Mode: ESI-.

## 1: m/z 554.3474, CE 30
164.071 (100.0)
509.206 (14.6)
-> Tentatively Phe-CA, CC(CCC(=O)NC(Cc1ccccc1)C(=O)O)C1CCC2C3C(O)CC4CC(O)CCC4(C)C3CC(O)C12C or a related isomer (C33H49NO6, [M-H]-). Class: Steroids and steroid derivatives. Estimated probability 0.54. The spectrum may be mixed. Retention time: 4.7 min.
Candidates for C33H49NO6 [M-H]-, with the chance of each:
  0.13 Phe-CA, CC(CCC(=O)NC(Cc1ccccc1)C(=O)O)C1CCC2C3C(O)CC4CC(O)CCC4(C)C3CC(O)C12C
  0.11 CCOC(=O)c1ccc(NC(=O)CCC(C)C2CCC3C4C(O)CC5CC(O)CCC5(C)C4CC(O)C23C)cc1
  0.76 not listed
Peaks:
  164.071 C9H10NO2-

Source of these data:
Species: Mus musculus
Acquired on: Thermo Orbitrap Exploris 120
Study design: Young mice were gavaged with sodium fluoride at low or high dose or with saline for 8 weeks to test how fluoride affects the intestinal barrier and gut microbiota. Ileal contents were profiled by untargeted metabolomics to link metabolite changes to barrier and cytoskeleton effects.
Strain: C57BL/6J
Dose: 0 mg/kg
Treatment: saline control (gavage)
Time: 8 weeks
Extract: 80% methanol-water
Material: ileal contents
Dataset: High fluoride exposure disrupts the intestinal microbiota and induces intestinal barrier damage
